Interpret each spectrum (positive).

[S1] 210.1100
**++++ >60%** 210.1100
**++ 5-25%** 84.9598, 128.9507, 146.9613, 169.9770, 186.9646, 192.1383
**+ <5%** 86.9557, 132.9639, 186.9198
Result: Composition C9H17NNaO3+; not identified further. This ion alone may not settle the call. Elutes at 2.6 min.

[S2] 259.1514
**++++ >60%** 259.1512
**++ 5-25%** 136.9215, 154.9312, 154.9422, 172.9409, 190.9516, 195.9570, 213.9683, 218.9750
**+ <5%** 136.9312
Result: Reads as inorganic or metal-containing ion. (p = 0.80). Elutes at 2.5 min.

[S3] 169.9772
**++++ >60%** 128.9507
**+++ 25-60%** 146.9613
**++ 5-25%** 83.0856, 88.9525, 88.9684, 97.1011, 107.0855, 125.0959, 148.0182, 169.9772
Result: Likely iron adduct ion: FeC4H6N2O2+. (p = 0.94). Elutes at 2.5 min.

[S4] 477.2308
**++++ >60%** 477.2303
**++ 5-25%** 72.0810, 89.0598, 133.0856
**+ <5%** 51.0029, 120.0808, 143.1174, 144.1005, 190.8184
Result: Low-mass fragments fit 133.0856 C6H13O3+, 120.0808 C8H10N+, 89.0598 C4H9O2+, 72.0810 C4H10N+. Elutes at 2.6 min.

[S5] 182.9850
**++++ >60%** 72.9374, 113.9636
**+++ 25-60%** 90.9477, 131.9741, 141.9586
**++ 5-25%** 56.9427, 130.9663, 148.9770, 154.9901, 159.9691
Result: Reads as inorganic or metal-containing ion. (p = 0.80). Elutes at 2.6 min.

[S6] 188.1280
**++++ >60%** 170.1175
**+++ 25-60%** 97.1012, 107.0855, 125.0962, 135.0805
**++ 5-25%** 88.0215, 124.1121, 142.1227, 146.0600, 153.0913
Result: [M+H]+ of C9H17NO3; best candidate, uncertain: 9-amino-9-oxononanoic acid, NC(=O)CCCCCCCC(=O)O. Class: Fatty Acyls. (p = 0.51). Elutes at 2.6 min.
Peak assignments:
97.1012 C7H13+ loss of C2H5NO3
107.0855 C8H11+ loss of CH7NO3
124.1121 C8H14N+ loss of CH2O2 + H2O
125.0962 C8H13O+ loss of CH5NO2
135.0805 C9H11O+ loss of 2 H2O + NH3
142.1227 C8H16NO+ loss of CH2O2
153.0913 C9H13O2+ loss of H2O + NH3
170.1175 C9H16NO2+ loss of H2O
Possible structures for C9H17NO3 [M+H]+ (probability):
9-amino-9-oxononanoic acid, NC(=O)CCCCCCCC(=O)O: 0.51
8-amino-7-oxononanoic acid, CC(N)C(=O)CCCCCC(=O)O: 0.07
8-amino-2-methyl-8-oxooctanoic acid, CC(CCCCCC(N)=O)C(=O)O: 0.05
something else: 0.37

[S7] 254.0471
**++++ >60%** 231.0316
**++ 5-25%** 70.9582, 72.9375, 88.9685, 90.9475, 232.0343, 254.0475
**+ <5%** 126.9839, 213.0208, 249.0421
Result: Likely iron adduct ion: FeC10H16NO3+. (p = 0.74). Elutes at 2.6 min.

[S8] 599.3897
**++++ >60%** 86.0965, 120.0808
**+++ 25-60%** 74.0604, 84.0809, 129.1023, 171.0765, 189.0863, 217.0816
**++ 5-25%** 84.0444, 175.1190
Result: Candidate ion formulas, none certain: C31H55N2O9+, score 0.40. Low-mass fragments fit 171.0765 C7H11N2O3+, 129.1023 C6H13N2O+, 120.0808 C8H10N+, 86.0965 C5H12N+, 84.0809 C5H10N+, 84.0444 C4H6NO+, 74.0604 C3H8NO+. Elutes at 2.6 min.

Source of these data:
Sample origin: Mus musculus
Acquired on: Q Exactive
Treatment: sleep deprivation
Extract: methanol-water (4:1)
Method: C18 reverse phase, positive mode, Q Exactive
Strain: C57BL/6N
Material: serum
Study: ONR Primary - plasma
Accession: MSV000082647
